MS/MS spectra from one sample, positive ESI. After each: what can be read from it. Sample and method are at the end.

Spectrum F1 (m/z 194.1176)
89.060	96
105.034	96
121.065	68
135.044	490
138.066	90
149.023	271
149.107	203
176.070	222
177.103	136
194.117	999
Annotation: Composition C11H16NO2+; not identified further. Retention 2.0 min.

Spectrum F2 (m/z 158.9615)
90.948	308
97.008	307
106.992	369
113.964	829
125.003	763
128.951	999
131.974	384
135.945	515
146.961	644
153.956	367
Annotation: Likely inorganic or metal-containing ion. Confidence 0.80. Retention 2.0 min.

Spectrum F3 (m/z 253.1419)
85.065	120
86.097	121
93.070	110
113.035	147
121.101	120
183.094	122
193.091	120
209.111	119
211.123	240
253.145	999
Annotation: Low-mass fragments fit 86.097 C5H12N+, 85.065 C5H9O+. Commonly read as 86.097 (leucine or isoleucine immonium), though other structures fit. Retention 2.0 min.

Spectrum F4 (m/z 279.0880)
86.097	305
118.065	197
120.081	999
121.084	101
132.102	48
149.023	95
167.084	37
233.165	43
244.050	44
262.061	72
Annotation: Low-mass fragments fit 120.081 C8H10N+, 118.065 C8H8N+. Commonly read as 120.081 (phenylalanine immonium), though other structures fit. Retention 2.0 min.

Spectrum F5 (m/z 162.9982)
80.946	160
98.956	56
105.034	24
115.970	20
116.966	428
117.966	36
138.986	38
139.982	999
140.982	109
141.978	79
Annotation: Likely inorganic or metal-containing ion. Confidence 0.80. Retention 2.0 min.

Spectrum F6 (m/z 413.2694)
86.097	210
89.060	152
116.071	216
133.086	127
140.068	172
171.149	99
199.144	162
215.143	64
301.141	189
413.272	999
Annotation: Low-mass fragments fit 116.071 C5H10NO2+, 89.060 C4H9O2+, 86.097 C5H12N+. Commonly read as 89.060 (polyethylene glycol unit), 86.097 (leucine or isoleucine immonium), though other structures fit. Retention 2.1 min.

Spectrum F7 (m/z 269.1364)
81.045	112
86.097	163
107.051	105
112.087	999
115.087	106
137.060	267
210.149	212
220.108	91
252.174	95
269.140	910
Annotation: Low-mass fragments fit 115.087 C5H11N2O+, 86.097 C5H12N+, 81.045 C4H5N2+. Commonly read as 86.097 (leucine or isoleucine immonium), though other structures fit. Retention 2.1 min.

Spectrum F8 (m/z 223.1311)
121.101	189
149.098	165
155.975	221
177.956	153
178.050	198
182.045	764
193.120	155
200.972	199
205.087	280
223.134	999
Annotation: Tentative composition C13H19O3+. The call may need more than this one scan. Retention 2.1 min.

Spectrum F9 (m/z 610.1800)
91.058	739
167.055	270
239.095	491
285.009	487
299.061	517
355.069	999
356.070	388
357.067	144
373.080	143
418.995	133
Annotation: Likely siloxane background ion. Confidence 0.95. Retention 2.1 min.

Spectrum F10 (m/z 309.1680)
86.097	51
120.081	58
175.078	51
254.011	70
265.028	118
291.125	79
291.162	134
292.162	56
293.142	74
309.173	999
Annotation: Low-mass fragments fit 120.081 C8H10N+, 86.097 C5H12N+. Commonly read as 120.081 (phenylalanine immonium), 86.097 (leucine or isoleucine immonium), though other structures fit. Retention 2.1 min.

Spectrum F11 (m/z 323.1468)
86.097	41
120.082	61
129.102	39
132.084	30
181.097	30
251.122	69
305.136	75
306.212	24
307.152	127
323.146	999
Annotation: Precursor loses H2O to 305.136. Low-mass fragments fit 86.097 C5H12N+. Commonly read as 86.097 (leucine or isoleucine immonium), though other structures fit. Retention 2.1 min.

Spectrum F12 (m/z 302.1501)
86.097	999	C5H12N+
114.092	240	C6H12NO+ (C10H8N2O2 lost)
116.071	236	C5H10NO2+ (C11H10N2O lost)
132.104	167
143.118	827	C7H15N2O+ (C9H5NO2 lost)
159.092	712	C10H11N2+ (C6H9NO3 lost)
170.060	179	C11H8NO+ (C5H12N2O2 lost)
171.113	232	C8H15N2O2+ (C8H5NO lost)
285.123	502	C16H17N2O3+ (NH3 lost)
287.102	213
Annotation: Likely trp-pro, NC(Cc1c[nH]c2ccccc12)C(=O)N1CCCC1C(=O)O or a close isomer (C16H19N3O3, [M+H]+). Likely class: Carboxylic acids and derivatives. Confidence 0.77. Retention 2.1 min.
Ranked candidates for C16H19N3O3 [M+H]+: trp-pro, NC(Cc1c[nH]c2ccccc12)C(=O)N1CCCC1C(=O)O 77%; not listed 23%

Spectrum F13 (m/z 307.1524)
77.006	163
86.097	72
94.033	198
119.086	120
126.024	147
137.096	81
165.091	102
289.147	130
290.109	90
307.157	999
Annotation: Low-mass fragments fit 119.086 C9H11+, 86.097 C5H12N+. Commonly read as 86.097 (leucine or isoleucine immonium), though other structures fit. Retention 2.2 min.

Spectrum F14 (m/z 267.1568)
99.044	10	C5H7O2+ (C8H17NaO2 lost)
109.065	9	C7H9O+ (C6H15NaO3 lost)
167.068	12	C7H12NaO3+ (C6H12O lost)
191.107	11
221.157	11
231.138	10
241.108	12
249.146	86	C13H22NaO3+ (H2O lost)
250.153	21
267.156	999	C13H24NaO4+ (precursor)
Annotation: Ion C13H24NaO4+, likely [M+Na]+ of C13H24O4; structure open. This scan alone may not settle the call. Confidence 0.72. Retention 2.2 min.

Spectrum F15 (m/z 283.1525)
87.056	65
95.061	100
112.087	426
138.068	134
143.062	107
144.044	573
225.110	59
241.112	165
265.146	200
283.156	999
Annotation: Low-mass fragments fit 95.061 C5H7N2+, 87.056 C3H7N2O+. Retention 2.2 min.

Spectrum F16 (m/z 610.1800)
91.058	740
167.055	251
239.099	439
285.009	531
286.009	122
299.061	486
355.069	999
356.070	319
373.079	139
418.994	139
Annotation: Likely siloxane background ion. Confidence 0.95. Retention 2.2 min.

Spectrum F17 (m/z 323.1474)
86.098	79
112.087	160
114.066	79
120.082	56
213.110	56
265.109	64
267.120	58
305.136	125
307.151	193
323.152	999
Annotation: Precursor loses H2O to 305.136. Retention 2.2 min.

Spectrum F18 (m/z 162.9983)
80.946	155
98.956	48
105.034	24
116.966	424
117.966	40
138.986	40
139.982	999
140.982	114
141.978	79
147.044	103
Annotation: Likely inorganic or metal-containing ion. Confidence 0.80. Retention 2.2 min.

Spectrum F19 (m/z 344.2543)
86.097	999	C5H12N+
142.123	42	C8H16NO+
185.165	312	C10H21N2O+ (C7H13NO3 lost)
187.144	145	C9H19N2O2+ (C8H15NO2 lost)
199.180	210	C11H23N2O+ (C6H11NO3 lost)
213.160	117	C11H21N2O2+ (C6H13NO2 lost)
215.139	102	C10H19N2O3+ (C7H15NO lost)
227.175	103	C12H23N2O2+ (C5H11NO2 lost)
231.170	60	C11H23N2O3+ (C6H11NO lost)
233.149	79	C10H21N2O4+ (C7H13N lost)
Annotation: [M+H]+ of C17H33N3O4; a weak lead is Val-Leu-Ile, CCC(C)C(NC(=O)C(CC(C)C)NC(=O)C(N)C(C)C)C(=O)O or something close to it. Likely class: Polypeptides. Confidence 0.50. Retention 2.2 min.

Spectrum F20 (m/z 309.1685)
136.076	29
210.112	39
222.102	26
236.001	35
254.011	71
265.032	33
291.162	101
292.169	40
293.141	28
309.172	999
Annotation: Not annotated. Retention 2.3 min.

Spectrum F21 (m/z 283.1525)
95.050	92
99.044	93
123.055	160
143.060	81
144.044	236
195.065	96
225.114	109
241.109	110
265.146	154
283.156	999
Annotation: Low-mass fragments fit 143.060 C9H7N2+. Retention 2.3 min.

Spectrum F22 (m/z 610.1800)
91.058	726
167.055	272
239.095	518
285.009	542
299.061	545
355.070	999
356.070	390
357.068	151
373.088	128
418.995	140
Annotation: Likely siloxane background ion. Confidence 0.95. Retention 2.3 min.

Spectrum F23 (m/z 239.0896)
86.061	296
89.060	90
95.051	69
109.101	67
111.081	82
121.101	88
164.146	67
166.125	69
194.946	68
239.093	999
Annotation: Low-mass fragments fit 109.101 C8H13+, 89.060 C4H9O2+, 86.061 C4H8NO+. Commonly read as 89.060 (polyethylene glycol unit), though other structures fit. Retention 2.3 min.

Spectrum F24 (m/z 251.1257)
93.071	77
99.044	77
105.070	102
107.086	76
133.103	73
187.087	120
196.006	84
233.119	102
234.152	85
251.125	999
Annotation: Composition C12H20NaO4+; not identified further. Another ion of the same compound would help confirm this. Retention 2.3 min.

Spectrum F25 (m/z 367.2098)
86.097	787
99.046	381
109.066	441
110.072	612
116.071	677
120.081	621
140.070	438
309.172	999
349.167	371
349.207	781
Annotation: Low-mass fragments fit 120.081 C8H10N+, 116.071 C5H10NO2+, 86.097 C5H12N+. Commonly read as 120.081 (phenylalanine immonium), 86.097 (leucine or isoleucine immonium), though other structures fit. Retention 2.3 min.

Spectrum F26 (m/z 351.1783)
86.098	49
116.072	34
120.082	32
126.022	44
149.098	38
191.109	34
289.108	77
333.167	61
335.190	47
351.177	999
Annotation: Precursor loses H2O to 333.167. Retention 2.3 min.

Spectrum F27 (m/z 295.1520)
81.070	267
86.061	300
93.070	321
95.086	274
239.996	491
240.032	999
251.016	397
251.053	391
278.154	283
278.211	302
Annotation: Low-mass fragments fit 95.086 C7H11+, 93.070 C7H9+, 86.061 C4H8NO+, 81.070 C6H9+. Retention 2.3 min.

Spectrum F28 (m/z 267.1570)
93.071	49
99.045	58
121.101	53
123.082	57
149.096	51	C10H13O+ (C5H10O3 lost)
191.106	78	C12H15O2+ (C3H8O2 lost)
231.142	49
249.152	96
251.126	56
267.161	999	C15H23O4+ (precursor)
Annotation: Composition C15H23O4+; not identified further. Confidence 0.99. Retention 2.4 min.

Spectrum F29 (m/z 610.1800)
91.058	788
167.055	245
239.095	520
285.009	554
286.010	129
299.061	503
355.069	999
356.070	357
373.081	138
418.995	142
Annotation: Likely siloxane background ion. Confidence 0.95. Retention 2.4 min.

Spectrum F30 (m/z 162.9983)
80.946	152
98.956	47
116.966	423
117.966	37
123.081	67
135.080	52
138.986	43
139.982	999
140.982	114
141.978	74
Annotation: Likely inorganic or metal-containing ion. Confidence 0.80. Retention 2.4 min.

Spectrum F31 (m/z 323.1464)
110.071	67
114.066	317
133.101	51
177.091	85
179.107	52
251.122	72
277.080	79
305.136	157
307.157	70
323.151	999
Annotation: Precursor loses H2O to 305.136, C6H10O4 to 177.091. Retention 2.4 min.

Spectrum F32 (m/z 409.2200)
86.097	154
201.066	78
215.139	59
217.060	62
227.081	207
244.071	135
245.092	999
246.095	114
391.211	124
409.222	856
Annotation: Precursor loses H2O to 391.211. Low-mass fragments fit 86.097 C5H12N+. Commonly read as 86.097 (leucine or isoleucine immonium), though other structures fit. Retention 2.4 min.

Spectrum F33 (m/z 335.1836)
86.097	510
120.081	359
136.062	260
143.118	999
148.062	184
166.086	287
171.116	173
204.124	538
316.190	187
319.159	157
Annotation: Low-mass fragments fit 120.081 C8H10N+, 86.097 C5H12N+. Commonly read as 120.081 (phenylalanine immonium), 86.097 (leucine or isoleucine immonium), though other structures fit. Retention 2.4 min.

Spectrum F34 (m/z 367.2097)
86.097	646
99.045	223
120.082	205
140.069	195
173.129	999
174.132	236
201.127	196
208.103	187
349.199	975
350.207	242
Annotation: Precursor loses H2O to 349.199. Low-mass fragments fit 86.097 C5H12N+. Commonly read as 86.097 (leucine or isoleucine immonium), though other structures fit. Retention 2.4 min.

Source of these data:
Source given for the study: Homo sapiens
Mass spectrometer: Q Exactive
Preparation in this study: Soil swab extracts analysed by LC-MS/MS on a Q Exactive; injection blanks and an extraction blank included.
Run details: treatment: corpse decomposition; time: 10 days since placement; setting: pine forest; health: post rupture; material: soil beneath corpse left hip
Dataset: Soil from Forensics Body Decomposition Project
Keywords: Corpse, Swab, Decomposition
Repository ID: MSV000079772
